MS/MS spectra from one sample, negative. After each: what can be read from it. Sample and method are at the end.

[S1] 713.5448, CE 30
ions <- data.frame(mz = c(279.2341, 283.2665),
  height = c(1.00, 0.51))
Tentative composition C40H74NO9-. The selected precursor is its M+1 isotope peak. The spectrum may be mixed. Eluted at 640 s.

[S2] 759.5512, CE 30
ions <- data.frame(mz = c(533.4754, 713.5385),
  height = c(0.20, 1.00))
Tentative composition C41H76NO11-. The selected precursor is its M+1 isotope peak. Eluted at 645 s.

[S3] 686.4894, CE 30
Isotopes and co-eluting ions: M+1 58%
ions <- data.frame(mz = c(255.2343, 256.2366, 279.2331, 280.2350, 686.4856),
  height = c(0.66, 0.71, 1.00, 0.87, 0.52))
Ion formula C38H70O8P-; adduct and structure open. The selected precursor is its M+1 isotope peak. Eluted at 638 s.

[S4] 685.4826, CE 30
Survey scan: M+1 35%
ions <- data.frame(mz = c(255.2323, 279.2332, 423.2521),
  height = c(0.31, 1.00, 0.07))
Ion C38H70O8P-, likely [M-H]- of C38H71O8P; structure open. Likely class: Glycerophospholipids. Confidence 0.98. Eluted at 635 s.
Possible structures for C38H71O8P [M-H]- (probability): CCCCCC=CCC=CCCCCCCCC(=O)OCC(COP(=O)(O)OC)OC(=O)CCCCCCCCCCCCCCC (in silico) (0.13); CCCCCCC=CCCCCCCCC(=O)OCC(COP(=O)(O)OC)OC(=O)CCCCCCCC=CCCCCCCCC (0.11); CCCCCCCC=CCCCCCCCC(=O)OCC(COP(=O)(O)OC)OC(=O)CCCCCCCC=CCCCCCCC (0.04); not listed (0.72)
Peaks: m/z 423.2521 C20H40O7P-; m/z 279.2332 C18H31O2-; m/z 255.2323 C16H31O2-

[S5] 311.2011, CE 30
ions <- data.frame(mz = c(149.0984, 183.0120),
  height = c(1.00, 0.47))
Ion formula C21H27O2-; adduct and structure open. A better scan would help confirm this. Eluted at 628 s.

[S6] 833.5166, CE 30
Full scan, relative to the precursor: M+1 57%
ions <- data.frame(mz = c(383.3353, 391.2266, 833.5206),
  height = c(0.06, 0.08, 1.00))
Ion C43H78O13P-, likely [M-H]- of C43H79O13P; structure open. Likely class: Glycerophospholipids. A better scan would help confirm this. Confidence 0.91. Eluted at 625 s.

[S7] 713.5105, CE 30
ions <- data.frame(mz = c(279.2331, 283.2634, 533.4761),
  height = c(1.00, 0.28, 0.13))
[M-H]- of C40H75O8P; probably CCCCCC=CCC=CCCCCCCCC(=O)OC(COC(=O)CCCCCCCCCCCCCCCCC)COP(=O)(O)OC or a near isomer. Likely class: Glycerophospholipids. A better scan would help confirm this. Confidence 0.76. The spectrum may be mixed. Eluted at 638 s.
Possible structures for C40H75O8P [M-H]- (probability): CCCCCC=CCC=CCCCCCCCC(=O)OC(COC(=O)CCCCCCCCCCCCCCCCC)COP(=O)(O)OC (0.37); CCCCC=CCC=CCCCCCCCC(=O)OC(COC(=O)CCCCCCCCCCCCCCCCCC)COP(=O)(O)OC (0.03); not listed (0.60)
Peaks: m/z 283.2634 C18H35O2-; m/z 279.2331 C18H31O2-

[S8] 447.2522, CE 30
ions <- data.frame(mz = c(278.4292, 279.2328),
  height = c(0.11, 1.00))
Tentatively CCCCCC=CCC=CCCCCCCCC(=O)OCC(O)COP(=O)(O)OC or a related isomer (C22H41O7P, [M-H]-). Likely class: Glycerophospholipids. A better scan would help confirm this. Confidence 0.51. Eluted at 628 s.
Possible structures for C22H41O7P [M-H]- (probability): CCCCCC=CCC=CCCCCCCCC(=O)OCC(O)COP(=O)(O)OC (0.51); CCCCCC=CCC=CCCCCCCCC(=O)OC(CO)COP(=O)(O)OC (in silico) (0.05); not listed (0.44)
Peaks: m/z 279.2328 C18H31O2-

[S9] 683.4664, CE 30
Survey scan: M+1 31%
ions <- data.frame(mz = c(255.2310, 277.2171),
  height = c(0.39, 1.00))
Ion C38H68O8P-, likely [M-H]- of C38H69O8P; structure open. Likely class: Glycerophospholipids. Confidence 0.98. Eluted at 644 s.
Possible structures for C38H69O8P [M-H]- (probability): CCC=CCC=CCC=CCCCCCCCC(=O)OC(COC(=O)CCCCCCCCCCCCCCC)COP(=O)(O)OC (0.28); CCC=CCC=CCC=CCCCCCCCC(=O)OCC(COP(=O)(O)OC)OC(=O)CCCCCCCCCCCCCCC (in silico) (0.04); not listed (0.68)
Peaks: m/z 277.2171 C18H29O2-

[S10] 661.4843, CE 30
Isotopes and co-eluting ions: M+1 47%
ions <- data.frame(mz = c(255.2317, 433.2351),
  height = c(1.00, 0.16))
A weak lead: PA 33:0, C36H71O8P, [M-H]-. A better scan would help confirm this. Confidence 0.67. Eluted at 643 s.
Peaks: m/z 433.2351 C21H38O7P-; m/z 255.2317 C16H31O2-

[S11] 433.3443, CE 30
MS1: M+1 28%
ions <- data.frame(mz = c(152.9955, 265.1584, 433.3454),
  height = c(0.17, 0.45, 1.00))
Tentative composition C24H50O4P-. Eluted at 636 s.

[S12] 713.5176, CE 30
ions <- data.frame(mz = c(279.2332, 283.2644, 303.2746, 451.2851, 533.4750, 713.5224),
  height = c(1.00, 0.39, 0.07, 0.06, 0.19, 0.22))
[M-H]- of C40H75O8P; probably CCCCCC=CCC=CCCCCCCCC(=O)OC(COC(=O)CCCCCCCCCCCCCCCCC)COP(=O)(O)OC or a near isomer. Likely class: Glycerophospholipids. Confidence 0.83. Eluted at 637 s.
Possible structures for C40H75O8P [M-H]- (probability): CCCCCC=CCC=CCCCCCCCC(=O)OC(COC(=O)CCCCCCCCCCCCCCCCC)COP(=O)(O)OC (0.26); CCCCC=CCC=CCCCCCCCC(=O)OC(COC(=O)CCCCCCCCCCCCCCCCCC)COP(=O)(O)OC (0.04); not listed (0.70)
Peaks: m/z 283.2644 C18H35O2-; m/z 279.2332 C18H31O2-

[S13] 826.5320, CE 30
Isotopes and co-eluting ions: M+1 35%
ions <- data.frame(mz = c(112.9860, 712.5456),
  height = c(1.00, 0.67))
Ion formula C42H77NNaO13-; adduct and structure open. This ion alone may not settle the call. Confidence 0.95. Eluted at 629 s.
Peaks: m/z 112.9860 C2H2NaO4-

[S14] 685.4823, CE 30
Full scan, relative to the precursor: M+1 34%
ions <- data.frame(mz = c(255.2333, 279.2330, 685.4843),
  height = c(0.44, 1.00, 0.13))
Ion C38H70O8P-, likely [M-H]- of C38H71O8P; structure open. Likely class: Glycerophospholipids. Confidence 0.98. Eluted at 645 s.
Possible structures for C38H71O8P [M-H]- (probability): CCCCCC=CCC=CCCCCCCCC(=O)OC(COC(=O)CCCCCCCCCCCCCCC)COP(=O)(O)OC (0.30); CCCCCC=CCC=CCCCCCCCC(=O)OCC(COP(=O)(O)OC)OC(=O)CCCCCCCCCCCCCCC (in silico) (0.04); not listed (0.66)
Peaks: m/z 685.4843 precursor; m/z 279.2330 C18H31O2-; m/z 255.2333 C16H31O2-

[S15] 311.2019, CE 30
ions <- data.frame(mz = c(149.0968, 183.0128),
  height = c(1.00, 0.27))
Ion C21H27O2-, likely [M-H]- of C21H28O2; structure open. Likely class: Benzene and substituted derivatives. Confidence 0.78. Eluted at 639 s.
Possible structures for C21H28O2 [M-H]- (probability): 2-[(3,5-diethyl-2-hydroxyphenyl)methyl]-4,6-diethylphenol, CCc1cc(CC)c(O)c(Cc2cc(CC)cc(CC)c2O)c1 (0.10); Cc1cc(Cc2cc(C)c(C(C)C)cc2O)c(O)cc1C(C)C (0.07); 2-tert-butyl-6-[(3-tert-butyl-2-hydroxyphenyl)methyl]phenol, CC(C)(C)c1cccc(Cc2cccc(C(C)(C)C)c2O)c1O (0.06); 4-tert-butyl-2-[(5-tert-butyl-2-hydroxyphenyl)methyl]phenol, CC(C)(C)c1ccc(O)c(Cc2cc(C(C)(C)C)ccc2O)c1 (0.06); not listed (0.71)
Peaks: m/z 149.0968 C10H13O-

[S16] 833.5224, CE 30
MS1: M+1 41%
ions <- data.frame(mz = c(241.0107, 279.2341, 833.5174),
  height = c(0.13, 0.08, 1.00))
Ion C43H78O13P-, likely [M-H]- of C43H79O13P; structure open. Likely class: Glycerophospholipids. A better scan would help confirm this. Confidence 0.93. Eluted at 625 s.
Peaks: m/z 833.5174 precursor; m/z 241.0107 C6H10O8P-

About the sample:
Species: Ipomoea batatas
Instrument: Shimadzu LCMS-9030
Preparation in this study: Leaves ground in liquid nitrogen, extracted with 80% ice-cold methanol, sonicated, centrifuged, filtered (0.22 µm). Reversed-phase C18 UHPLC, Shimadzu LCMS-9030 qTOF, negative mode.
Material: leaves
Method: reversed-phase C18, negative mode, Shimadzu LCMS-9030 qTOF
Strain: Blesbok
Extract: 80% methanol
Project: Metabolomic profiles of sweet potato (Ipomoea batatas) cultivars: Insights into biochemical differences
